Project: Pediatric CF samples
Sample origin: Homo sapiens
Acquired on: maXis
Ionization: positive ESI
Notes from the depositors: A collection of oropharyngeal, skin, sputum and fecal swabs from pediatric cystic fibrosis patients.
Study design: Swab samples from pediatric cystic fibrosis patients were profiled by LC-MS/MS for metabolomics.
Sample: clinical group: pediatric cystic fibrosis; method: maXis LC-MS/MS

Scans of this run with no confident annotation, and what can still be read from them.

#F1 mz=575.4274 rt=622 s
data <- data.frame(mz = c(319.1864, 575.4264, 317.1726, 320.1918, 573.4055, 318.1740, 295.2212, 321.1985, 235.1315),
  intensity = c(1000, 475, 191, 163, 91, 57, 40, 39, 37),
  ion = c("C17H28NaO4+", "C33H60NaO6+ (precursor)", "C17H26NaO4+", NA, NA, NA, NA, NA, NA))
Result: Ion formula probably C33H60NaO6+.

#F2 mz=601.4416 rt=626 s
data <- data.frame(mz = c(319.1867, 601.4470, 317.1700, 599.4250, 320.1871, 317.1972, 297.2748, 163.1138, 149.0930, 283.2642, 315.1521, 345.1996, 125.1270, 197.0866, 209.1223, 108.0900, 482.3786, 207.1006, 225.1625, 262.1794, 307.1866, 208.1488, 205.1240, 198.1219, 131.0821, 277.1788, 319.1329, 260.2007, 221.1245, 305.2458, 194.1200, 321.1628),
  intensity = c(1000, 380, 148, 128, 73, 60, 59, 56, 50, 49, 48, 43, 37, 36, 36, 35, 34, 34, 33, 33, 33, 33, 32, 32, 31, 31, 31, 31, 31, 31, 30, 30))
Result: Ion formula probably C37H61O6+. This scan alone may not settle the call. Much of the strong signal is not assigned to this ion.

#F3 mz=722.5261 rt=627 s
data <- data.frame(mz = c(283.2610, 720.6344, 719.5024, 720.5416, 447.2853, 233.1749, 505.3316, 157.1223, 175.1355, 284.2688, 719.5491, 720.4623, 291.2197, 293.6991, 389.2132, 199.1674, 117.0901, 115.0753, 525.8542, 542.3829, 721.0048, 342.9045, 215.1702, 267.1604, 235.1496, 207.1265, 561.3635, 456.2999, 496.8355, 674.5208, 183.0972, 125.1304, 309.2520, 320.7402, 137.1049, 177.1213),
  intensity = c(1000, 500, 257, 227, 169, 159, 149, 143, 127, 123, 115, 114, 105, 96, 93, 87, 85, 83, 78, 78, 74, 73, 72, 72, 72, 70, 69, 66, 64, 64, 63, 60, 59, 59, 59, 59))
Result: Low-mass fragments fit 157.1223 C9H17O2+, 115.0753 C6H11O2+.

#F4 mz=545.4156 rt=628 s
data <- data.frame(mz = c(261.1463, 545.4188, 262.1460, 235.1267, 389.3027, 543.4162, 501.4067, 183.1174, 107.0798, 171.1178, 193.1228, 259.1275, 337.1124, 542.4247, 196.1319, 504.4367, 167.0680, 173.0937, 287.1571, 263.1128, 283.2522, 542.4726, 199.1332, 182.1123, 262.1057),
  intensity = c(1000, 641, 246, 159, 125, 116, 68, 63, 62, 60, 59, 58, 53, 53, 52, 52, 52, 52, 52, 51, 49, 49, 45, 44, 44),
  ion = c("C14H22NaO3+", "C32H58NaO5+ (precursor)", NA, NA, NA, NA, NA, NA, NA, NA, "C12H17O2+", NA, NA, NA, NA, NA, "C7H12NaO3+", "C10H14NaO+", NA, NA, NA, NA, "C11H19O3+", NA, NA))
Result: C32H58NaO5+; most likely C32H58O5 as [M+Na]+. No structure assigned. This scan alone may not settle the call.

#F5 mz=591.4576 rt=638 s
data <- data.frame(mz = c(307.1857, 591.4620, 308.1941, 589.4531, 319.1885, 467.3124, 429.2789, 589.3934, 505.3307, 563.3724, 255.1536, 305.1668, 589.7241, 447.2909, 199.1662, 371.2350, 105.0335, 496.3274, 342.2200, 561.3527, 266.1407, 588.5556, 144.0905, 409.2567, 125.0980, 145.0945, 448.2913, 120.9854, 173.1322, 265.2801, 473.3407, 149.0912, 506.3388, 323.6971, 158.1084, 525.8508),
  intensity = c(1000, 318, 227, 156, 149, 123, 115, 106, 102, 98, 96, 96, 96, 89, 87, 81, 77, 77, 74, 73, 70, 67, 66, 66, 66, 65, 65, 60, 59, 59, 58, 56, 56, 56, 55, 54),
  ion = c("C16H28NaO4+", "C34H64NaO6+ (precursor)", NA, NA, NA, NA, NA, NA, NA, NA, NA, NA, NA, NA, NA, NA, "C7H5O+", NA, NA, NA, NA, NA, NA, "C21H38NaO6+", NA, NA, NA, NA, "C13H17+", NA, NA, NA, NA, NA, NA, NA))
Result: Ion formula probably C34H64NaO6+.

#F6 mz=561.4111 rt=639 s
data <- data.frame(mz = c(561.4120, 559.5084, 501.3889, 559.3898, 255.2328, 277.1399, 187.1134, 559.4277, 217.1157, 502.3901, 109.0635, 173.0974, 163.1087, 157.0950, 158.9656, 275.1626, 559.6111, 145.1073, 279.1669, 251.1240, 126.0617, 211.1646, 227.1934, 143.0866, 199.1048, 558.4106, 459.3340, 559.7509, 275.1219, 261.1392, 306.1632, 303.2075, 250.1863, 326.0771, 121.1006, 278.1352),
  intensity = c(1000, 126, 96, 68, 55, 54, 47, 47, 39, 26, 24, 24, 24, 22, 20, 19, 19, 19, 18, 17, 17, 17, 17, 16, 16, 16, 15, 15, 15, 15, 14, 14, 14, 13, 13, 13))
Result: Ion formula probably C34H57O6+. This scan alone may not settle the call.

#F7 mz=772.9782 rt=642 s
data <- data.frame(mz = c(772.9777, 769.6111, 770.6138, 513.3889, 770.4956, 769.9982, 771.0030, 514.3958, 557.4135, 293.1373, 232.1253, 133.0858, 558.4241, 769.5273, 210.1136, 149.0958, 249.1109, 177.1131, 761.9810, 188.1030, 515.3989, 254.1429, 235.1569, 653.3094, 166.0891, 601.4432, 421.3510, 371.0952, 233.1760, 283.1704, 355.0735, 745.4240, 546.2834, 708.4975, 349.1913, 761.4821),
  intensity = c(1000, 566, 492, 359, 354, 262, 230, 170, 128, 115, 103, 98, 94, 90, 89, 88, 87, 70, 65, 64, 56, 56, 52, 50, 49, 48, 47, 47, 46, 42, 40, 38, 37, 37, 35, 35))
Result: Low-mass fragments fit 149.0958 C10H13O+, 133.0858 C6H13O3+.

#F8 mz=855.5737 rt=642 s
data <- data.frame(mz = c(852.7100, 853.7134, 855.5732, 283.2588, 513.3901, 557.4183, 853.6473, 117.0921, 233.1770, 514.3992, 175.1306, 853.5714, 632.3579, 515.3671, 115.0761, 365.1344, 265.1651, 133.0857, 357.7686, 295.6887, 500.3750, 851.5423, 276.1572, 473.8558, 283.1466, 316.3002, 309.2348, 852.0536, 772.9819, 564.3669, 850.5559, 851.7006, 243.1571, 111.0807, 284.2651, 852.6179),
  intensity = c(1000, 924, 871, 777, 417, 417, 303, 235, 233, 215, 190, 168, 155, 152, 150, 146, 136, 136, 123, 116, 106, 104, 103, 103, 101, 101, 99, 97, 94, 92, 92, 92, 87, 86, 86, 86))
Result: Low-mass fragments fit 133.0857 C6H13O3+, 111.0807 C7H11O+.

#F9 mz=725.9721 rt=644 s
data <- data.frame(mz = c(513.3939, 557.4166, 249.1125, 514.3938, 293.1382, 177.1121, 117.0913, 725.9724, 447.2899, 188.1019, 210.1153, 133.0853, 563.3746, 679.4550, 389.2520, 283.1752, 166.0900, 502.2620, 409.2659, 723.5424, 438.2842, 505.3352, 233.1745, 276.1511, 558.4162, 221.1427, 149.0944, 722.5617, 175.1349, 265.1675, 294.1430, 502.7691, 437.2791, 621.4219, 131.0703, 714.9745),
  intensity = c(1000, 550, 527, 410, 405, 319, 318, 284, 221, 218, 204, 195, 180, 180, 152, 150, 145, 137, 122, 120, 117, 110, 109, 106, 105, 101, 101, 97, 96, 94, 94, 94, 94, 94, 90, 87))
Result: Low-mass fragments fit 131.0703 C6H11O3+, 117.0913 C6H13O2+.

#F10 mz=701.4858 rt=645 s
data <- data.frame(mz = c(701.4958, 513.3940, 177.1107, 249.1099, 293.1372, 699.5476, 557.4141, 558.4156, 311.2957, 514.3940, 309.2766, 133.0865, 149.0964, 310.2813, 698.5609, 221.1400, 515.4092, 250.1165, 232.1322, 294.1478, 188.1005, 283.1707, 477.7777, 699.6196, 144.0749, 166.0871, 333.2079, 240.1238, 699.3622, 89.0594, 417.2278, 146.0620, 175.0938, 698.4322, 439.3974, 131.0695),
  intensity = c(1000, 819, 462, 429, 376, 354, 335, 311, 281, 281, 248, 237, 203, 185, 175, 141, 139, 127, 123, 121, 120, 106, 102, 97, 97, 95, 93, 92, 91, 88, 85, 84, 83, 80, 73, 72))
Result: Low-mass fragments fit 149.0964 C10H13O+, 89.0594 C4H9O2+.

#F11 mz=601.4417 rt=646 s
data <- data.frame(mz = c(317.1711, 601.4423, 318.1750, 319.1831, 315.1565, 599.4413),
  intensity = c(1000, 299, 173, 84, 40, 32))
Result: Ion formula probably C37H61O6+. This scan alone may not settle the call. Much of the strong signal is not assigned to this ion.

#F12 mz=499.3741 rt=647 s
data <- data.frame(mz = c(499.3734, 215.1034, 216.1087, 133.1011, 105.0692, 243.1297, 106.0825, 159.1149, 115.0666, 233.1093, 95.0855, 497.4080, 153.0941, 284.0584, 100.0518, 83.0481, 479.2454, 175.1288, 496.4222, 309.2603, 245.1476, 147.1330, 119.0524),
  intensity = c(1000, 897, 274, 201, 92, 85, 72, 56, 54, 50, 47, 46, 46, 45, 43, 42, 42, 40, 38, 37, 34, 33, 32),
  ion = c("C30H52NaO4+ (precursor)", "C12H16NaO2+", NA, "C10H13+", "C8H9+", NA, NA, NA, NA, NA, "C7H11+", NA, NA, NA, NA, "C5H7O+", NA, NA, NA, NA, NA, NA, NA))
Result: Ion formula probably C30H52NaO4+. This scan alone may not settle the call.
Ranked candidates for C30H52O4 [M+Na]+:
- 0.18 Panaxatriol, CC1(C)CCCC(C)(C2CCC3(C)C2C(O)CC2C4(C)CCC(O)C(C)(C)C4C(O)CC23C)O1
- 0.04 CC(C)(O)C1CCC(C)(C2CCC3(C)C2C(O)CC2C4(C)CCC(O)C(C)(C)C4CCC23C)O1
- 0.78 none of these

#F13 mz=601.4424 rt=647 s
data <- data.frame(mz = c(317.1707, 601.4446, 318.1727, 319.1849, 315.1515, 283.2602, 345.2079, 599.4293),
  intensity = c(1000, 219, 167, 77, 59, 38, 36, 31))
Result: Ion formula probably C37H61O6+. This scan alone may not settle the call. Much of the strong signal is not assigned to this ion.

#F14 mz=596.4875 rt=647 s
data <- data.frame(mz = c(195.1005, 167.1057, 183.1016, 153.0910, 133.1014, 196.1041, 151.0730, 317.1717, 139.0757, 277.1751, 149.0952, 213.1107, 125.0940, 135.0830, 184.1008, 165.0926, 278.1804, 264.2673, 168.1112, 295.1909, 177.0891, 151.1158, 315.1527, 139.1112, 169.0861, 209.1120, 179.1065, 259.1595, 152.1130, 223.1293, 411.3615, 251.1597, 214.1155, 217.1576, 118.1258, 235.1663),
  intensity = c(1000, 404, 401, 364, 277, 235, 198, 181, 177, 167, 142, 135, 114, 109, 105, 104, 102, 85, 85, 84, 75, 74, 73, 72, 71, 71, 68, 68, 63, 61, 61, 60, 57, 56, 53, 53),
  ion = c("C11H15O3+", "C10H15O2+", "C10H15O3+", "C9H13O2+", "C10H13+", NA, NA, NA, "C8H11O2+", NA, "C10H13O+", "C11H17O4+", NA, NA, NA, NA, NA, "C18H34N+", NA, "C17H27O4+", NA, NA, NA, "C9H15O+", "C9H13O3+", NA, "C11H15O2+", NA, NA, NA, NA, NA, NA, "C15H21O+", NA, NA))
Result: C35H66NO6+; most likely C35H62O6 as [M+NH4]+. No structure assigned.

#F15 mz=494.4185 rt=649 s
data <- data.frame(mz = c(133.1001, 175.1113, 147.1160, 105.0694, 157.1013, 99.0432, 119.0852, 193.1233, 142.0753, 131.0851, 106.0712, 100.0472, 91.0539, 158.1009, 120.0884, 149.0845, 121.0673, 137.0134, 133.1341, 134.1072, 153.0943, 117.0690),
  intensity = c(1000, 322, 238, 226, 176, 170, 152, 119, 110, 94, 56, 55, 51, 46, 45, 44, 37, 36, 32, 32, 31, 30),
  ion = c("C10H13+", "C12H15O+", "C11H15+", "C8H9+", "C12H13+", "C5H7O2+", "C9H11+", NA, NA, "C10H11+", NA, NA, "C7H7+", NA, NA, NA, NA, NA, NA, NA, NA, NA))
Result: Ion formula probably C30H56NO4+. This scan alone may not settle the call.
Ranked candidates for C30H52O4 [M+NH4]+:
- 0.12 MOGROL, CC(CCC(O)C(C)(C)O)C1CCC2(C)C3CC=C4C(CCC(O)C4(C)C)C3(C)C(O)CC12C
- 0.88 none of these

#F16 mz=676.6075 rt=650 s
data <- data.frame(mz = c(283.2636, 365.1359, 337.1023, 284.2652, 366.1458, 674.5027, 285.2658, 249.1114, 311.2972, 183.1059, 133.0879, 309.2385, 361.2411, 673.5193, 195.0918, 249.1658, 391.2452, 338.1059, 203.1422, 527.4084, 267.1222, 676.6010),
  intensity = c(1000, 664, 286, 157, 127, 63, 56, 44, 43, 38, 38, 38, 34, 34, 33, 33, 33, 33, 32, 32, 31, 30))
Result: [M+NH4]+ of C39H78O7; a weak lead is CCCCCCCCCCCCCCCC(=O)OCCOCCOCCOCCOCCOCCCCCCCCCCCCC or something close to it.
